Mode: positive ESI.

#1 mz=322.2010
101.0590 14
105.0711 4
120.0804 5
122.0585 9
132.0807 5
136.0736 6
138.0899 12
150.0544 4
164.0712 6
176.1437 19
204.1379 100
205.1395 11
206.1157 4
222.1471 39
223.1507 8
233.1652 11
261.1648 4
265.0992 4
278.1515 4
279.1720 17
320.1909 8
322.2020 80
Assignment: Best ion formula, uncertain: C18H28NO4+. RT 189 s.
Candidates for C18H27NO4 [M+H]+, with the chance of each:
  CCCCCCC1=CC(=NOC(=O)CCCOC)C(C)=CC1=O, p=0.12
  something else, p=0.88
Annotated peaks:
  101.0590: C5H9O2+
  120.0804: C8H10N+
  122.0585: C7H8NO+
  132.0807: C9H10N+
  136.0736: C8H10NO+
  138.0899: C8H12NO+
  150.0544: C8H8NO2+
  204.1379: C13H18NO+
  222.1471: C13H20NO2+
  322.2020: precursor

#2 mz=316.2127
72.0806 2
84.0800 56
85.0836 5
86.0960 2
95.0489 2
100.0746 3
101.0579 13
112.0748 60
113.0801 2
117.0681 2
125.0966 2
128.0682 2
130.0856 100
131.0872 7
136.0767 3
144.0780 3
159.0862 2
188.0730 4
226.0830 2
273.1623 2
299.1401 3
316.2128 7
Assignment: Ion C16H30NO5+, likely [M+H]+ of C16H29NO5; structure open. RT 190 s.
Annotated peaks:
  84.0800: C5H10N+
  101.0579: C5H9O2+
  112.0748: C6H10NO+
  130.0856: C6H12NO2+
  316.2128: precursor

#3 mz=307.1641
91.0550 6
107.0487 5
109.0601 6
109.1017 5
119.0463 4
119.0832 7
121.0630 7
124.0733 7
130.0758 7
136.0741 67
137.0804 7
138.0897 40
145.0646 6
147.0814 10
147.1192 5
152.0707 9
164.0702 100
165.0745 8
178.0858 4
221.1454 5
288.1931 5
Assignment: Best ion formula, uncertain: C16H23N2O4+. This scan alone may not settle the call. RT 202 s.
Annotated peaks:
  91.0550: C7H7+
  107.0487: C7H7O+
  109.0601: C2H9N2O3+
  109.1017: C8H13+
  119.0832: C9H11+
  121.0630: C8H9O+
  124.0733: C7H10NO+
  136.0741: C8H10NO+
  138.0897: C8H12NO+
  145.0646: C10H9O+
  152.0707: C8H10NO2+
  164.0702: C9H10NO2+
  178.0858: C10H12NO2+

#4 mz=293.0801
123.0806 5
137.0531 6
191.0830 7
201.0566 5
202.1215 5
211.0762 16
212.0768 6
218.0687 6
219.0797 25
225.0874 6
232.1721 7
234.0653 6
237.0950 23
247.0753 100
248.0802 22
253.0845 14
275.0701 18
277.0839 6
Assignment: Ion C18H13O4+, likely [M+H]+ of C18H12O4; structure open. RT 211 s.
Annotated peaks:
  191.0830: C15H11+
  219.0797: C16H11O+ (loss of C2H2O3)
  247.0753: C17H11O2+ (loss of CH2O2)
  275.0701: C18H11O3+ (loss of H2O)

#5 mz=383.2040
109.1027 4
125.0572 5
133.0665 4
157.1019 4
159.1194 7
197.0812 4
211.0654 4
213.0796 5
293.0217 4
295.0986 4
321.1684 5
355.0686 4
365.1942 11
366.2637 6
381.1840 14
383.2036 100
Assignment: Best ion formula, uncertain: C24H31O2S+. This scan alone may not settle the call. RT 227 s.

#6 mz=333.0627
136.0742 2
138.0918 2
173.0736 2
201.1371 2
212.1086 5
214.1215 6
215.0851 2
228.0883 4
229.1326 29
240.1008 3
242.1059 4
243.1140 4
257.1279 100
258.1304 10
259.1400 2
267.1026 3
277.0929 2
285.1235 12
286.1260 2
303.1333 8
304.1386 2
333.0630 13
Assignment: Ion formula C12H14N4NaO4S+; adduct and structure open. Another ion of the same compound would help confirm this. Some main peaks are unassigned, so the spectrum may be mixed. RT 234 s.

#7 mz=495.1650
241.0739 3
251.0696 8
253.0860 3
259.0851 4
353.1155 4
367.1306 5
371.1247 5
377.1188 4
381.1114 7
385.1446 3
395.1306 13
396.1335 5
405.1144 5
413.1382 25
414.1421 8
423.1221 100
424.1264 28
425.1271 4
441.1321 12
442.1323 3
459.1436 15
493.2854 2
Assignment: Best ion formula, uncertain: C27H27O9+. RT 234 s.
Annotated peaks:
  251.0696: C16H11O3+
  353.1155: C24H17O3+
  367.1306: C25H19O3+
  371.1247: C24H19O4+
  377.1188: C19H21O8+
  395.1306: C19H23O9+
  405.1144: C20H21O9+ (loss of C7H6)
  413.1382: C26H21O5+ (loss of CH6O4)
  423.1221: C27H19O5+ (loss of H8O4)
  441.1321: C27H21O6+ (loss of 3 H2O)
  459.1436: C27H23O7+ (loss of 2 H2O)

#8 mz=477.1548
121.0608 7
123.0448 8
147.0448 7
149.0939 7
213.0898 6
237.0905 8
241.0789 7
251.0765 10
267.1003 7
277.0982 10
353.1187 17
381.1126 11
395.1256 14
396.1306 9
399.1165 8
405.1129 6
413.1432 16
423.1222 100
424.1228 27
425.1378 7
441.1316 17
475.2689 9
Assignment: Best ion formula, uncertain: C27H25O8+. RT 234 s.
Annotated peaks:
  149.0939: C10H13O+
  213.0898: C14H13O2+
  237.0905: C16H13O2+
  251.0765: C9H15O8+
  267.1003: C17H15O3+
  277.0982: C22H13+
  381.1126: C25H17O4+ (loss of C2H8O4)
  395.1256: C26H19O4+ (loss of CH6O4)
  399.1165: C25H19O5+ (loss of C2H6O3)
  423.1222: C27H19O5+ (loss of 3 H2O)
  441.1316: C27H21O6+ (loss of 2 H2O)

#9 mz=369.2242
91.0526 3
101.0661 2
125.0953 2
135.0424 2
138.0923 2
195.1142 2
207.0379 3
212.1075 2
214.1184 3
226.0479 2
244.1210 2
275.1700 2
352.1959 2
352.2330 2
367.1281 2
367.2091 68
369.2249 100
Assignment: Best ion formula, uncertain: C18H34NaO6+. This scan alone may not settle the call. RT 236 s.

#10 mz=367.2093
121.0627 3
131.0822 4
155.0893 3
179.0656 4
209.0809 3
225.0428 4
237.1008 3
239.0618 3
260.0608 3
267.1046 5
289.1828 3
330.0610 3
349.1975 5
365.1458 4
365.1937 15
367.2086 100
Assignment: Best ion formula, uncertain: C18H32NaO6+. This scan alone may not settle the call. RT 237 s.

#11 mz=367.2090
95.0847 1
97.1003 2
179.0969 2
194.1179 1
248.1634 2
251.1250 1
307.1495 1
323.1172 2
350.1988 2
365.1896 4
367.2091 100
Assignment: Best ion formula, uncertain: C18H32NaO6+. This scan alone may not settle the call. RT 239 s.

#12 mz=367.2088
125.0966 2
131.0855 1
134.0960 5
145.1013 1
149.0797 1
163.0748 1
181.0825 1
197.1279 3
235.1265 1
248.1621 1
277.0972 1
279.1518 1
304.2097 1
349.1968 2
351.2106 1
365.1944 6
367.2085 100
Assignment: Best ion formula, uncertain: C18H32NaO6+. This scan alone may not settle the call. RT 243 s.

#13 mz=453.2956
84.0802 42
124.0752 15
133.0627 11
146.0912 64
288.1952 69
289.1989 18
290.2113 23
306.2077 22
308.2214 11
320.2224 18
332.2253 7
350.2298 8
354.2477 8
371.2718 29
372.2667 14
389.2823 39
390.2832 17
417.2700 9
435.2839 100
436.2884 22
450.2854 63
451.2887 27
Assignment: Neutral losses: H2O to 435.2839. Low-mass fragments fit 84.0802 C5H10N+. Commonly read as 84.0802 (lysine or pipecolate immonium), though other structures fit. RT 246 s.

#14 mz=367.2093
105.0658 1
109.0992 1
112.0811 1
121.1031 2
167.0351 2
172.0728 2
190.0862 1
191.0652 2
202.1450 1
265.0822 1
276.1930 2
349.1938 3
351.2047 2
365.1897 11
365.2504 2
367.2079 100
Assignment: Best ion formula, uncertain: C18H32NaO6+. This scan alone may not settle the call. RT 248 s.

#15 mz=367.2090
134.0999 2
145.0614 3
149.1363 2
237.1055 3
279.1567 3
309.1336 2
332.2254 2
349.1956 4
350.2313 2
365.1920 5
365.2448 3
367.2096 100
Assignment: Best ion formula, uncertain: C18H32NaO6+. This scan alone may not settle the call. RT 252 s.

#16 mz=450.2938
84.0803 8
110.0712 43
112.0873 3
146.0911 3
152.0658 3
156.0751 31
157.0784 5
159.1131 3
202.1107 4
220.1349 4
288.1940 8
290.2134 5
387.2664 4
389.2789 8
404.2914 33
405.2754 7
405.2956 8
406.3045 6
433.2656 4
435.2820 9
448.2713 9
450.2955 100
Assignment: Best ion formula, uncertain: C24H40N3O5+. This scan alone may not settle the call. RT 252 s.
Annotated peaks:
  84.0803: C5H10N+
  110.0712: C5H8N3+
  146.0911: C5H12N3O2+
  152.0658: C3H10N3O4+
  156.0751: C6H10N3O2+
  288.1940: C18H26NO2+
  389.2789: C23H37N2O3+ (loss of CH3NO2)
  406.3045: C23H40N3O3+ (loss of CO2)
  433.2656: C24H37N2O5+ (loss of NH3)
  450.2955: precursor

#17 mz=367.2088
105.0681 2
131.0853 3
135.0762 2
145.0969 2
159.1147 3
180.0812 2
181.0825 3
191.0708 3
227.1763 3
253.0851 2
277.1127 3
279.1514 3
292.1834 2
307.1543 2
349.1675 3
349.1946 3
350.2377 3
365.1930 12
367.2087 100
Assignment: Best ion formula, uncertain: C18H32NaO6+. This scan alone may not settle the call. RT 253 s.

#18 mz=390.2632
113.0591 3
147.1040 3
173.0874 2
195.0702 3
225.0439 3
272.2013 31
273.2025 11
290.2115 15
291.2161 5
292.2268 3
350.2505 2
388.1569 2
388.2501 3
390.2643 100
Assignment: Ion C23H36NO4+, likely [M+H]+ of C23H35NO4; structure open. RT 271 s.
Annotated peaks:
  113.0591: C6H9O2+
  272.2013: C18H26NO+
  290.2115: C18H28NO2+
  292.2268: C18H30NO2+ (loss of C5H6O2)
  390.2643: precursor

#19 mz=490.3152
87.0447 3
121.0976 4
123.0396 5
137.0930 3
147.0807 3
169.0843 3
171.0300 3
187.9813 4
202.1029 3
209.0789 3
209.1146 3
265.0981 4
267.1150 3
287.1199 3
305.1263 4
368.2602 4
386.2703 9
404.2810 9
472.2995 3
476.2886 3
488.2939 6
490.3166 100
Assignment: Best ion formula, uncertain: C28H44NO6+. This scan alone may not settle the call. RT 287 s.

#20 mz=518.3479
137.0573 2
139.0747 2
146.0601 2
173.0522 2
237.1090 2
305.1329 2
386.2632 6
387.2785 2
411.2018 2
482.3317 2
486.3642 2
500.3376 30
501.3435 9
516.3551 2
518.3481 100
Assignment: Best ion formula, uncertain: C30H48NO6+. This scan alone may not settle the call. RT 309 s.
Annotated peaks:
  137.0573: C8H9O2+
  139.0747: C8H11O2+
  146.0601: C9H8NO+
  237.1090: C13H17O4+
  305.1329: C17H21O5+
  500.3376: C30H46NO5+ (loss of H2O)
  518.3481: precursor

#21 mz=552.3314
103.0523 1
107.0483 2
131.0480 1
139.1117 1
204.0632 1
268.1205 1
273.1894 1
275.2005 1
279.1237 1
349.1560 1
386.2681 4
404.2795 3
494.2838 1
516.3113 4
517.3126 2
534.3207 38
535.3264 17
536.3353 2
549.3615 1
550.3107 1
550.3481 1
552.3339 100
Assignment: Neutral losses: H2O to 534.3207. Ranked ion formulas (unconfirmed): C33H46NO6+, score 0.84; C28H51NNaO6S+, score 0.15. If C33H46NO6+: fragments: 534.3207 C33H44NO5+, 516.3113 C33H42NO4+, 404.2795 C24H38NO4+, 386.2681 C24H36NO3+, 107.0483 C7H7O+. RT 310 s.

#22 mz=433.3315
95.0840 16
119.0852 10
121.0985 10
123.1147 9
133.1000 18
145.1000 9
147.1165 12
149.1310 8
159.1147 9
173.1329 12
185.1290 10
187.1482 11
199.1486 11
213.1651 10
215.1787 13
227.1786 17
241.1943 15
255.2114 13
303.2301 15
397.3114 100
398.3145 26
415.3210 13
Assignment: Ion formula C27H45O4+; adduct and structure open. RT 397 s.

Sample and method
Source: Ceratotherium simum simum
Instrument: maXis
Preparation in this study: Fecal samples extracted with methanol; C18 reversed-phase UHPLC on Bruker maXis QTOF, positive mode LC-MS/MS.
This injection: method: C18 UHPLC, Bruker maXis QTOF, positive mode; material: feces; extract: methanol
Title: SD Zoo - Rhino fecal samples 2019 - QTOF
